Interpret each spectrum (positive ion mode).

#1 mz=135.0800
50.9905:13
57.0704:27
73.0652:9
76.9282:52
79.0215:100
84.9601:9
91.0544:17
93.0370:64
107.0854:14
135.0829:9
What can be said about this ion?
Ion formula C9H11O+; adduct and structure open. A better scan would help confirm this. Much of the strong signal is not assigned to this ion. Eluted at 1.6 min.

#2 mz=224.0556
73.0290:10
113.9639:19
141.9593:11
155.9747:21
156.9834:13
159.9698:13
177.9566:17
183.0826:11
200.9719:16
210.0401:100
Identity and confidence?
Ion formula probably C10H10NO5+. This spectrum alone may not be enough to confirm it. Eluted at 2.3 min.

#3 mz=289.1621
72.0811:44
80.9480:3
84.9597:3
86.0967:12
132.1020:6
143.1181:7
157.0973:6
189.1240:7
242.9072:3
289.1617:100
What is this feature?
Small ions: 86.0967 C5H12N+, 72.0811 C4H10N+. Often a marker: 86.0967 (leucine or isoleucine immonium); isomers are possible. Eluted at 1.7 min.

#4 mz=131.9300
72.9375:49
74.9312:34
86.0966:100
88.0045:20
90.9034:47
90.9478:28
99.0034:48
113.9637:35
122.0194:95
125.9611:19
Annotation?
Reads as iron adduct ion (FeC2H3NCl+). Estimated probability 0.97. Eluted at 1.6 min.

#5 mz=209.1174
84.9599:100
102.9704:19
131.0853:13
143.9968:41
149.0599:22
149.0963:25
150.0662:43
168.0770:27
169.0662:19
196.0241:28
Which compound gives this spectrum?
Ion formula C12H17O3+; adduct and structure open. A better scan would help confirm this. Much of the strong signal is not assigned to this ion. Eluted at 1.8 min.

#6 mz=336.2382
72.0815:35
80.9484:41
97.0654:37 <C6H9O+>
101.0597:50 <C5H9O2+>
115.0756:51 <C6H11O2+>
120.0809:100
123.0805:54 <C8H11O+>
155.1077:29 <C9H15O2+>
219.1503:62
303.1416:29
Best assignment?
Ion formula C16H34NO6+; adduct and structure open. A better scan would help confirm this. Estimated probability 0.92. Eluted at 1.6 min.

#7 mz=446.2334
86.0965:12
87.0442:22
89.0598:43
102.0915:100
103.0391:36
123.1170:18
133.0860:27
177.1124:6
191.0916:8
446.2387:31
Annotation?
Small ions: 123.1170 C9H15+, 103.0391 C4H7O3+, 89.0598 C4H9O2+, 87.0442 C4H7O2+, 86.0965 C5H12N+. Often a marker: 89.0598 (polyethylene glycol unit); isomers are possible. Eluted at 1.9 min.

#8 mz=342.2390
70.0654:14 <C4H8N+>
82.9455:2
86.0966:100 <C5H12N+>
87.0447:6 <C4H7O2+>
89.0602:6
116.0707:78 <C5H10NO2+>
117.0551:3
199.1806:52 <C11H23N2O+>
227.1761:15 <C12H23N2O2+>
229.1557:3
What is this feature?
[M+H]+ of C17H31N3O4; a weak lead is Ile-Ile-Pro, CCC(C)C(N)C(=O)NC(C(=O)N1CCCC1C(=O)O)C(C)CC or something close to it. Estimated probability 0.53. Eluted at 1.8 min.
Structure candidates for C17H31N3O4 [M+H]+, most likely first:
- Ile-Ile-Pro, CCC(C)C(N)C(=O)NC(C(=O)N1CCCC1C(=O)O)C(C)CC 0.25
- Ile-Leu-Pro, CCC(C)C(N)C(=O)NC(CC(C)C)C(=O)N1CCCC1C(=O)O 0.08
- Leu-Ile-Pro, CCC(C)C(NC(=O)C(N)CC(C)C)C(=O)N1CCCC1C(=O)O 0.05
- Leu-Leu-Pro, CC(C)CC(N)C(=O)NC(CC(C)C)C(=O)N1CCCC1C(=O)O 0.05
- other 0.57

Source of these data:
Source given for the study: environmental samples
MS platform: Q Exactive
Study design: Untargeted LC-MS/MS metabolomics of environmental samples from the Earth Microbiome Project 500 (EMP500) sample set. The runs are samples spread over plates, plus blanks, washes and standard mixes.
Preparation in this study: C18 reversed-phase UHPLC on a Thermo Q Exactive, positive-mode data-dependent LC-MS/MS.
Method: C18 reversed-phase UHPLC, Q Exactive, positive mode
Dataset: EMP 500 Metabolomics
Repository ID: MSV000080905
